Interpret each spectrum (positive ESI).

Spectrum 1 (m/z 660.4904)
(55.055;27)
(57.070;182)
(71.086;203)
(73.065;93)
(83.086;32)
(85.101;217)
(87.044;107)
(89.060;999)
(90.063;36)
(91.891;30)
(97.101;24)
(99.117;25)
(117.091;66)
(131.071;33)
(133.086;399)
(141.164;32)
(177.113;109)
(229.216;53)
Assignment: Tentatively CCCCCCCCCCOCCOCCOCCOCCOCCOCCOCCOCCOCCOCCOCCO or a related isomer (C32H66O12, [M+NH4]+). Confidence 0.60. Retention 5.3 min.
Peak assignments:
  229.216: C14H29O2+
  177.113: C8H17O4+
  133.086: C6H13O3+
  117.091: C6H13O2+
  89.060: C4H9O2+
  87.044: C4H7O2+
  85.101: C6H13+
  73.065: C4H9O+
  71.086: C5H11+
  57.070: C4H9+
Candidates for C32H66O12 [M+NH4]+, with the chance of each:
  0.60 CCCCCCCCCCOCCOCCOCCOCCOCCOCCOCCOCCOCCOCCOCCO
  0.40 none of these

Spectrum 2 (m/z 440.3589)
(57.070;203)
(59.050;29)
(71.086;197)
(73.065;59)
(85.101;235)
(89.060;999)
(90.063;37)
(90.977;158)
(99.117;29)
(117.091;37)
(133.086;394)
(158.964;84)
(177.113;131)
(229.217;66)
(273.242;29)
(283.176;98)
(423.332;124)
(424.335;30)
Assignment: Tentatively CCCCCCCCCCOCCOCCOCCOCCOCCOCCO or a related isomer (C22H46O7, [M+NH4]+). Class: Organooxygen compounds. Confidence 0.63. Retention 5.4 min.
Peak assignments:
  423.332: C22H47O7+ (NH3 lost)
  283.176: C12H27O7+
  229.217: C14H29O2+
  177.113: C8H17O4+
  133.086: C6H13O3+
  89.060: C4H9O2+
  85.101: C6H13+
  73.065: C4H9O+
  71.086: C5H11+
  57.070: C4H9+
Candidates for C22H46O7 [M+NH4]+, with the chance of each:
  0.63 CCCCCCCCCCOCCOCCOCCOCCOCCOCCO
  0.06 CC(C)CCCCCCCOCCOCCOCCOCCOCCOCCO
  0.31 none of these

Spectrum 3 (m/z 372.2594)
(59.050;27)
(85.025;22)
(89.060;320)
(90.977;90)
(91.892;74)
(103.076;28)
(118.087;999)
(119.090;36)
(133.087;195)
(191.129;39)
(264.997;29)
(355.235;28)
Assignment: The ion is C16H38NO8+. Class: Organooxygen compounds. A better scan would help confirm this. Confidence 0.97. Retention 2.7 min.
Peak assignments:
  133.087: C6H13O3+
  89.060: C4H9O2+

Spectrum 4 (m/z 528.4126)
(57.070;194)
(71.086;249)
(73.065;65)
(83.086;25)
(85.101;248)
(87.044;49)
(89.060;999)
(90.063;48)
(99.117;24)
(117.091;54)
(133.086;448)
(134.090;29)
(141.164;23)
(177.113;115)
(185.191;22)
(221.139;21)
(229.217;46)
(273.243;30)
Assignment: [M+NH4]+ of C26H54O9; probably CCCCCCCCCCOCCOCCOCCOCCOCCOCCOCCOCCO or a near isomer. Class: Organooxygen compounds. Confidence 0.71. Retention 5.4 min.
Peak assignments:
  229.217: C14H29O2+
  177.113: C8H17O4+
  133.086: C6H13O3+
  117.091: C6H13O2+
  89.060: C4H9O2+
  87.044: C4H7O2+
  85.101: C6H13+
  73.065: C4H9O+
  71.086: C5H11+
  57.070: C4H9+
Candidates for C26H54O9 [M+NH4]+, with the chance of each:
  0.71 CCCCCCCCCCOCCOCCOCCOCCOCCOCCOCCOCCO
  0.29 none of these

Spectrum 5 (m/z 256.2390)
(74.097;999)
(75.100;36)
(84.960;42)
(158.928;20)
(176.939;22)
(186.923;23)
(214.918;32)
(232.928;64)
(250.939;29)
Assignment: Small ions: 74.097 C4H12N+. Candidate ion formulas, none certain: C14H30N3O+, score 0.13. Retention 3.3 min.

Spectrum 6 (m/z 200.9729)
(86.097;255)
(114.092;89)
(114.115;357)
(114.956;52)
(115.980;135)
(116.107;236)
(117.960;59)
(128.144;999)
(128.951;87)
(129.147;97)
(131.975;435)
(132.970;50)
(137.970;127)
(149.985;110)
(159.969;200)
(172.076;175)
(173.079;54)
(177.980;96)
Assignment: Likely inorganic or metal-containing ion. A better scan would help confirm this. Confidence 0.78. Retention 8.3 min.

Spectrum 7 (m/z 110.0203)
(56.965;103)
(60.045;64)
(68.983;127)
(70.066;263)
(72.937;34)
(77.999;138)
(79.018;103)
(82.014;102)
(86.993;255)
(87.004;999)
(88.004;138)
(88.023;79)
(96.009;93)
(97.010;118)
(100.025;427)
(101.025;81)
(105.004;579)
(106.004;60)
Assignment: Likely magnesium adduct ion: MgC2H4N3O+. Confidence 0.91. Retention 3.2 min.

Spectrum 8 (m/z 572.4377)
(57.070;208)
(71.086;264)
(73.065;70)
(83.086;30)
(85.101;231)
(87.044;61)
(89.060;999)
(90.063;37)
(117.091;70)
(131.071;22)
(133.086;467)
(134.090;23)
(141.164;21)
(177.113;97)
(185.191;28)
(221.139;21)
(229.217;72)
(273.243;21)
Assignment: Tentatively CCCCCCCCCCOCCOCCOCCOCCOCCOCCOCCOCCOCCO or a related isomer (C28H58O10, [M+NH4]+). Class: Organooxygen compounds. Confidence 0.54. Retention 5.4 min.
Peak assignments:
  229.217: C14H29O2+
  177.113: C8H17O4+
  133.086: C6H13O3+
  117.091: C6H13O2+
  89.060: C4H9O2+
  87.044: C4H7O2+
  85.101: C6H13+
  73.065: C4H9O+
  71.086: C5H11+
  57.070: C4H9+
Candidates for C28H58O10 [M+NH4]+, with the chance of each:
  0.54 CCCCCCCCCCOCCOCCOCCOCCOCCOCCOCCOCCOCCO
  0.04 CC(C)CCCCCCCOCCOCCOCCOCCOCCOCCOCCOCCOCCO
  0.42 none of these

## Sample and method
Organism or sample type: Homo sapiens
MS platform: Q Exactive
Study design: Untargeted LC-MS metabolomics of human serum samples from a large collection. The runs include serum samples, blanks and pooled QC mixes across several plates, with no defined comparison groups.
Material: serum
Project: U19 T1000 Serum Untargeted Metabolomics
Keywords: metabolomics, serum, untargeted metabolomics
